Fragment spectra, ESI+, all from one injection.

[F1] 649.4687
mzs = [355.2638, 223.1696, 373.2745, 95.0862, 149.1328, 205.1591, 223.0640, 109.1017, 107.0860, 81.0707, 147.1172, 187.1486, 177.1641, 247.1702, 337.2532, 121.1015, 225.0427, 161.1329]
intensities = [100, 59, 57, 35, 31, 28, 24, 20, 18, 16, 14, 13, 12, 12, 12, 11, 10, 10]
ann = ["C24H35O2+", "C14H23O2+", "C24H37O3+", "C7H11+", "C11H17+", "C14H21O+", "", "C8H13+", "C8H11+", "C6H9+", "C11H15+", "C14H19+", "C13H21+", "C16H23O2+", "C24H33O+", "C9H13+", "", "C12H17+"]
Assignment: Likely formula C38H64O8 ([M+H]+, ion C38H65O8+). It comes off at 14.3 min.
Possible structures for C38H64O8 [M+H]+ (probability): CC(CCC(=O)O)C1CCC2C3C(O)CC4CC(OC(=O)CCCCCCCCCCCCC(=O)O)CCC4(C)C3CC(O)C12C (in silico) (15%); not listed (85%)

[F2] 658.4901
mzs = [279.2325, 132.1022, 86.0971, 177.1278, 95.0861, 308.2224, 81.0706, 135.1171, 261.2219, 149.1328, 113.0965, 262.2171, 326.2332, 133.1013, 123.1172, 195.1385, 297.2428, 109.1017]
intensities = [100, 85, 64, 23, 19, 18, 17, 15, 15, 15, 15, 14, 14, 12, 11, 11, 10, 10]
ann = ["C18H31O2+", "C6H14NO2+", "C5H12N+", "C12H17O+", "C7H11+", "C18H30NO3+", "C6H9+", "C10H15+", "C18H29O+", "C11H17+", "C7H13O+", "C17H28NO+", "C18H32NO4+", "C10H13+", "C9H15+", "C12H19O2+", "C18H33O3+", "C8H13+"]
Assignment: Best ion formula, uncertain: C36H68NO9+. It comes off at 13.6 min.

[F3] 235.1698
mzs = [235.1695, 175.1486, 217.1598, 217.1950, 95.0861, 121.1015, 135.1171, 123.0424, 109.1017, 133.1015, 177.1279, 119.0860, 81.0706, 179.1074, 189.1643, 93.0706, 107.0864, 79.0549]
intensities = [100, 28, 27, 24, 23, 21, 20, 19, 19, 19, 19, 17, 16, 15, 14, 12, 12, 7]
ann = ["precursor", "C13H19+ (C2H4O2 lost)", "C15H21O+ (H2O lost)", "", "C7H11+", "C9H13+", "C10H15+", "", "C8H13+", "C10H13+", "C12H17O+ (C3H6O lost)", "C9H11+", "C6H9+", "C11H15O2+ (C4H8 lost)", "C14H21+ (CH2O2 lost)", "C7H9+", "C8H11+", "C6H7+"]
Assignment: Likely formula C15H22O2 ([M+H]+, ion C15H23O2+). It comes off at 15.8 min.

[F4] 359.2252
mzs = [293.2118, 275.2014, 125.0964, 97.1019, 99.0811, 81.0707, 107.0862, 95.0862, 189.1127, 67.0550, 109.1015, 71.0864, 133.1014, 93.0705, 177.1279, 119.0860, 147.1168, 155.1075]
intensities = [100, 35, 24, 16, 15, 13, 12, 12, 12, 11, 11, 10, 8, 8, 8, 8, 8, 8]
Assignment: Candidate ion formulas, none certain: C19H35O4S+ (score 0.67, explains 100%). If right, neutral C19H34O4S, [M+H]+. Assuming C19H35O4S+: main product ions: 293.2118 C18H29O3+, 275.2014 C18H27O2+, 189.1127 C9H17O4+, 177.1279 C12H17O+, 155.1075 C9H15O2+, 147.1168 C11H15+, 133.1014 C10H13+, 125.0964 C8H13O+, 119.0860 C9H11+, 109.1015 C8H13+, 107.0862 C8H11+, 99.0811 C6H11O+, 97.1019 C7H13+, 95.0862 C7H11+, 93.0705 C7H9+, 81.0707 C6H9+, 71.0864 C5H11+, 67.0550 C5H7+. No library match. It comes off at 15.9 min.

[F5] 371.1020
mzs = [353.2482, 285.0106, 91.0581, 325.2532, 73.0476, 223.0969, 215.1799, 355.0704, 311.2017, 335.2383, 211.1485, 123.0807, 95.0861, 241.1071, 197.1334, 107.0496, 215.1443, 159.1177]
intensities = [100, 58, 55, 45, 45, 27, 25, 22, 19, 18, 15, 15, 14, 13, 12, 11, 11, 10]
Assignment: By mass alone: 159.1177 C12H15+, 107.0496 C7H7O+, 95.0861 C7H11+. No formula scored well. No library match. It comes off at 15.5 min.

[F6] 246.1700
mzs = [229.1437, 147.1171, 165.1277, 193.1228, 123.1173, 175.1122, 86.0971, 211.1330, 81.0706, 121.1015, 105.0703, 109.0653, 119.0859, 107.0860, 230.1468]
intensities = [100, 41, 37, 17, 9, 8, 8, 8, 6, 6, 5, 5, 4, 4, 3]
ann = ["C12H21O4+ (NH3 lost)", "C11H15+ (CH9NO4 lost)", "C11H17O+ (CH7NO3 lost)", "C12H17O2+ (2 H2O + NH3 lost)", "C9H15+", "C12H15O+ (H9NO3 lost)", "", "C12H19O3+ (H2O + NH3 lost)", "C6H9+", "C9H13+", "C8H9+", "C7H9O+", "C9H11+", "C8H11+", ""]
Assignment: Probably FA 12:2;O2, C12H20O4, as [M+NH4]+. It comes off at 13.0 min.

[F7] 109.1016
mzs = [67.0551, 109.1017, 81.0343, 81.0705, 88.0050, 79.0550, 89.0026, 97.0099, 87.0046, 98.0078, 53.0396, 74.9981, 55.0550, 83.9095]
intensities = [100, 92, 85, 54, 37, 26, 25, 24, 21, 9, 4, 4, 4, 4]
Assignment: The ion is C8H13+. It comes off at 16.4 min.

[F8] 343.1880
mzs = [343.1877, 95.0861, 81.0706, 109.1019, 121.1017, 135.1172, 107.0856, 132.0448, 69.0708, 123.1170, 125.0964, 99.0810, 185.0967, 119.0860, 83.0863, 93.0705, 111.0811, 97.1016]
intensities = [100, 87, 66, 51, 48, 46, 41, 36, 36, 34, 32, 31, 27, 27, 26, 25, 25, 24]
ann = ["precursor", "C7H11+", "C6H9+", "C8H13+", "C9H13+", "C10H15+", "C8H11+", "", "C5H9+", "C9H15+", "C8H13O+", "C6H11O+", "C13H13O+", "C9H11+", "C6H11+", "C7H9+", "C7H11O+", "C7H13+"]
Assignment: Best ion formula, uncertain: C19H28NaO4+. It comes off at 15.8 min.

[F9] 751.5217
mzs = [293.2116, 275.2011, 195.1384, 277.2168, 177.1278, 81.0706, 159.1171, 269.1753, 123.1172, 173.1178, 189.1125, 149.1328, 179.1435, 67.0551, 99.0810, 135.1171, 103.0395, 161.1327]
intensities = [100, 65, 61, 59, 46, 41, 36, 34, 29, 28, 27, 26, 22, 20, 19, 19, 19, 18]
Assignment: By mass alone: 161.1327 C12H17+, 159.1171 C12H15+, 149.1328 C11H17+, 135.1171 C10H15+, 123.1172 C9H15+, 103.0395 C4H7O3+, 99.0810 C6H11O+, 81.0706 C6H9+, 67.0551 C5H7+. Candidate ion formulas, none certain: C39H75O13+ (score 0.46, explains 100%); C40H71N4O9+ (score 0.08, explains 100%). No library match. It comes off at 12.8 min.

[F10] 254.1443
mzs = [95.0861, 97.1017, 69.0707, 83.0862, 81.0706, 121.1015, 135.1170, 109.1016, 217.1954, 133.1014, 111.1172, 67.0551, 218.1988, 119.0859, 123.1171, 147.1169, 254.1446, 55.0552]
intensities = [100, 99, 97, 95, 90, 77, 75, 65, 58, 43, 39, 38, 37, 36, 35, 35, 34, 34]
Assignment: By mass alone: 97.1017 C7H13+, 95.0861 C7H11+, 83.0862 C6H11+, 81.0706 C6H9+, 69.0707 C5H9+, 67.0551 C5H7+, 55.0552 C4H7+. No formula scored well. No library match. It comes off at 13.5 min.

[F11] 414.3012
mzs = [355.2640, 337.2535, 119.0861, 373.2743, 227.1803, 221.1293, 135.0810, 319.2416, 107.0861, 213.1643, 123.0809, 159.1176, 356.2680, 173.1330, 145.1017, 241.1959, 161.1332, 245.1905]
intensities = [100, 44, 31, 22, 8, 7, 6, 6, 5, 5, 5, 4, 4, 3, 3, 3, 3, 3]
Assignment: Candidate ion formulas, none certain: C26H40NO3+ (score 0.89, explains 92%). Assuming C26H40NO3+: main product ions: 373.2743 C24H37O3+, 355.2640 C24H35O2+, 337.2535 C24H33O+, 319.2416 C24H31+, 227.1803 C17H23+, 213.1643 C16H21+, 159.1176 C12H15+, 135.0810 C9H11O+, 123.0809 C8H11O+, 119.0861 C9H11+, 107.0861 C8H11+. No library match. It comes off at 15.9 min.

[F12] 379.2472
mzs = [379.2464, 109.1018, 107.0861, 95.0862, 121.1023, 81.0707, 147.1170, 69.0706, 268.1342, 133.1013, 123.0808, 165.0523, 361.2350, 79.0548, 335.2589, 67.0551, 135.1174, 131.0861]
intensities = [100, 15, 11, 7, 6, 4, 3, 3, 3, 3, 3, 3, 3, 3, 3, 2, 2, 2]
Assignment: Precursor loses CO2 to 335.2589. Candidate ion formulas, none certain: C22H35O5+ (score 0.88, explains 87%). Assuming C22H35O5+: fragments: 335.2589 C21H35O3+, 147.1170 C11H15+, 135.1174 C10H15+, 133.1013 C10H13+, 131.0861 C10H11+, 123.0808 C8H11O+, 121.1023 C9H13+, 109.1018 C8H13+, 107.0861 C8H11+, 95.0862 C7H11+, 81.0707 C6H9+, 79.0548 C6H7+, 69.0706 C5H9+, 67.0551 C5H7+. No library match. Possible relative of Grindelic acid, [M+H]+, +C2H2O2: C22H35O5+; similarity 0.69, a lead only. It comes off at 15.9 min.

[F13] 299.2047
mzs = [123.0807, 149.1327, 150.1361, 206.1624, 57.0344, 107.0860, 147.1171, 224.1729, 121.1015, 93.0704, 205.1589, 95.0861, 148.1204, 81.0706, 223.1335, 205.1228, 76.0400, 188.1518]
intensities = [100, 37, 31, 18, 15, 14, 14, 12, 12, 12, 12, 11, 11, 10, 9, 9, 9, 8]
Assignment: Best ion formula, uncertain: C16H28NO4+. What was isolated is the M+1 isotope of that ion. It comes off at 13.5 min.

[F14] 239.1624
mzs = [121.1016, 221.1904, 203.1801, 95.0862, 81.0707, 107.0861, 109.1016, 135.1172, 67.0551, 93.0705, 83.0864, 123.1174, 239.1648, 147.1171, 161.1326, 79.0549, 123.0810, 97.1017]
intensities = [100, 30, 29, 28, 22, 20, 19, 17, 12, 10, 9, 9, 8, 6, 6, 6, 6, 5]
ann = ["C9H13+", "", "", "C7H11+", "C6H9+", "C8H11+", "C8H13+", "C10H15+", "C5H7+", "C7H9+", "C6H11+", "C9H15+", "precursor", "C11H15+ (CH9NaO3 lost)", "C12H17+ (H7NaO3 lost)", "C6H7+", "C8H11O+", "C7H13+"]
Assignment: Best ion formula, uncertain: C12H24NaO3+. This ion alone may not settle the call. It comes off at 16.2 min.

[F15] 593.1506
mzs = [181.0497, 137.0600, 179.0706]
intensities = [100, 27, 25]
ann = ["C9H9O4+", "C8H9O2+", "C10H11O3+"]
Assignment: Best ion formula, uncertain: C27H29O15+. It comes off at 12.8 min.

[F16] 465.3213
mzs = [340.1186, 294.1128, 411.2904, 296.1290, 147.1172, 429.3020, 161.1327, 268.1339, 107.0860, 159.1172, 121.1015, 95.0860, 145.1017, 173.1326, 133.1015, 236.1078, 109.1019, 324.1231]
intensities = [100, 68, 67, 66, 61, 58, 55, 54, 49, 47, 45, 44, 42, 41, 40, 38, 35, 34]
ann = ["", "", "C27H39O3+ (3 H2O lost)", "", "C11H15+", "C27H41O4+ (2 H2O lost)", "C12H17+", "", "C8H11+", "C12H15+", "C9H13+", "C7H11+", "C11H13+", "C13H17+", "C10H13+", "", "C8H13+", ""]
Assignment: Likely formula C27H44O6 ([M+H]+, ion C27H45O6+). Class: Steroids and steroid derivatives. It comes off at 14.2 min.

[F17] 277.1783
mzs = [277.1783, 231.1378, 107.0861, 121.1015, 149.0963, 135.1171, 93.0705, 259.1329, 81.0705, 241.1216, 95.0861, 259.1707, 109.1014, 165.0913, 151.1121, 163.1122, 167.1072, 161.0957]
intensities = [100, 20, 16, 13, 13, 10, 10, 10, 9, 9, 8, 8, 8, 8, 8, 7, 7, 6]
ann = ["precursor", "C13H20NaO2+ (C2H6O lost)", "C8H11+", "C9H13+", "C10H13O+", "C10H15+", "C7H9+", "", "C6H9+", "", "C7H11+", "", "C8H13+", "C10H13O2+", "C10H15O+", "C11H15O+", "C10H15O2+", ""]
Assignment: Likely formula C15H26O3 ([M+Na]+, ion C15H26NaO3+). This ion alone may not settle the call. It comes off at 15.4 min.

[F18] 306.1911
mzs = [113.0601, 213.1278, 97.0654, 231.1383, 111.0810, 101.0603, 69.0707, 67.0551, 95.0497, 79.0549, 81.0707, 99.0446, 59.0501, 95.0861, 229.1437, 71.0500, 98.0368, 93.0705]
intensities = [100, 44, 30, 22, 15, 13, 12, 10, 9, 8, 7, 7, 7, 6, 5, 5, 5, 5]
ann = ["C6H9O2+", "", "C6H9O+", "", "C7H11O+", "C5H9O2+", "C5H9+", "C5H7+", "C6H7O+", "C6H7+", "C6H9+", "C5H7O2+", "C3H7O+", "C7H11+", "C12H21O4+ (C2H7NO2 lost)", "C4H7O+", "", "C7H9+"]
Assignment: Best ion formula, uncertain: C14H28NO6+. It comes off at 12.8 min.

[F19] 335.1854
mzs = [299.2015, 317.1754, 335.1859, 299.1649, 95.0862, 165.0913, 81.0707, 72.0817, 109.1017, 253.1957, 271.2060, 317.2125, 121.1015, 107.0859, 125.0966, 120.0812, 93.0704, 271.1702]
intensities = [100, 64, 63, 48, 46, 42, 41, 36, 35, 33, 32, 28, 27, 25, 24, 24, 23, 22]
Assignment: Precursor loses H2O to 317.1754, 2 H2O to 299.1649, CH2O2 + H2O to 271.1702. By mass alone: 121.1015 C9H13+, 120.0812 C8H10N+, 109.1017 C8H13+, 107.0859 C8H11+, 95.0862 C7H11+, 93.0704 C7H9+, 81.0707 C6H9+, 72.0817 C4H10N+. Often a marker: 120.0812 (phenylalanine immonium); isomers are possible. No formula scored well. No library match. It comes off at 12.8 min.

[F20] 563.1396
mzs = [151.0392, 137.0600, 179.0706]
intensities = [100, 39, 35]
ann = ["C8H7O3+", "C8H9O2+", "C10H11O3+"]
Assignment: Best ion formula, uncertain: C26H27O14+. It comes off at 12.5 min.

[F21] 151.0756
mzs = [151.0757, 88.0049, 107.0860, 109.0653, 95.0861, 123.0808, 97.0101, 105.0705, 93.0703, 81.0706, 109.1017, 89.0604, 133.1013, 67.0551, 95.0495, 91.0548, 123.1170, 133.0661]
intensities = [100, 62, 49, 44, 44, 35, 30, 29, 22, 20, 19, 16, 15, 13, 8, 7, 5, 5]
ann = ["precursor", "", "C8H11+ (CO2 lost)", "C7H9O+ (C2H2O lost)", "C7H11+ (C2O2 lost)", "C8H11O+ (CO lost)", "", "C8H9+ (CH2O2 lost)", "C7H9+ (C2H2O2 lost)", "C6H9+ (C3H2O2 lost)", "", "", "", "C5H7+ (C4H4O2 lost)", "C6H7O+ (C3H4O lost)", "C7H7+ (C2H4O2 lost)", "", "C9H9O+ (H2O lost)"]
Assignment: The ion is C9H11O2+. It comes off at 16.0 min.

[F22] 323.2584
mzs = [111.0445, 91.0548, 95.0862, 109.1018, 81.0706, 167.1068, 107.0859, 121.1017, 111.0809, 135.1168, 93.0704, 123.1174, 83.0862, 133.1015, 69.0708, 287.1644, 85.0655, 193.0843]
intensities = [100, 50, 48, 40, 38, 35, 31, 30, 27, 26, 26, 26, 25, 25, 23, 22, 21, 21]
ann = ["C6H7O2+", "C7H7+", "C7H11+", "C8H13+", "C6H9+", "C10H15O2+", "C8H11+", "C9H13+", "C7H11O+", "C10H15+", "C7H9+", "C9H15+", "C6H11+", "C10H13+", "C5H9+", "", "C5H9O+", ""]
Assignment: Likely formula C20H34O3 ([M+H]+, ion C20H35O3+). It comes off at 14.7 min.

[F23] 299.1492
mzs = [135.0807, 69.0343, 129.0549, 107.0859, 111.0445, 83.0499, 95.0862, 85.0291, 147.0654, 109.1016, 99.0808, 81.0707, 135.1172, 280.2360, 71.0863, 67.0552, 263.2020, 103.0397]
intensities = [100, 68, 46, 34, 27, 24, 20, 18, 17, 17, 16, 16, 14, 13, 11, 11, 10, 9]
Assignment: Candidate ion formulas, none certain: C15H23O6+ (score 0.80, explains 93%). If right, neutral C15H22O6, [M+H]+. Assuming C15H23O6+: main product ions: 147.0654 C6H11O4+, 135.1172 C10H15+, 135.0807 C9H11O+, 129.0549 C6H9O3+, 111.0445 C6H7O2+, 109.1016 C8H13+, 107.0859 C8H11+, 103.0397 C4H7O3+, 99.0808 C6H11O+, 95.0862 C7H11+, 85.0291 C4H5O2+, 83.0499 C5H7O+, 81.0707 C6H9+, 71.0863 C5H11+, 69.0343 C4H5O+, 67.0552 C5H7+. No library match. It comes off at 15.8 min.

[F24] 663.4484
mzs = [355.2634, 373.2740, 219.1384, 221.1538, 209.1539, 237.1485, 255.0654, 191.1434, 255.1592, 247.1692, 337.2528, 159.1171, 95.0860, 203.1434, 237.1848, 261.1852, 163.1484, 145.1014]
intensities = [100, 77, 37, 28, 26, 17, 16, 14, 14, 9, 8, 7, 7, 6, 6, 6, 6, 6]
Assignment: Candidate ion formulas, none certain: C38H63O9+ (score 0.62, explains 100%). If right, neutral C38H62O9, [M+H]+. Assuming C38H63O9+: fragment formulas: 373.2740 C24H37O3+, 355.2634 C24H35O2+, 337.2528 C24H33O+, 261.1852 C17H25O2+, 255.1592 C14H23O4+, 255.0654 C15H11O4+, 247.1692 C16H23O2+, 237.1848 C15H25O2+, 237.1485 C14H21O3+, 221.1538 C14H21O2+, 219.1384 C14H19O2+, 209.1539 C13H21O2+, 203.1434 C14H19O+, 191.1434 C13H19O+, 163.1484 C12H19+, 159.1171 C12H15+, 145.1014 C11H13+, 95.0860 C7H11+. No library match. It comes off at 14.3 min.

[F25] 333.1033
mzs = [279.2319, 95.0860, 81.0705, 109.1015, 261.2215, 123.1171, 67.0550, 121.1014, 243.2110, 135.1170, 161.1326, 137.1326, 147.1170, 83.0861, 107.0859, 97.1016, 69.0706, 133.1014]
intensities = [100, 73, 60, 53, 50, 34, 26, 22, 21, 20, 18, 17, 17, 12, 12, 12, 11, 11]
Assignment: By mass alone: 133.1014 C10H13+, 123.1171 C9H15+, 121.1014 C9H13+, 109.1015 C8H13+, 107.0859 C8H11+, 97.1016 C7H13+, 95.0860 C7H11+, 83.0861 C6H11+, 81.0705 C6H9+, 69.0706 C5H9+, 67.0550 C5H7+. No formula scored well. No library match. It comes off at 13.0 min.

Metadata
Source given for the study: C57BL/6
Mass spectrometer: Q-Exactive
Study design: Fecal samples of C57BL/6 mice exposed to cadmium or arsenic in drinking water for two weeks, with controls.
Method: nanoLC Q-Exactive positive DDA
Project: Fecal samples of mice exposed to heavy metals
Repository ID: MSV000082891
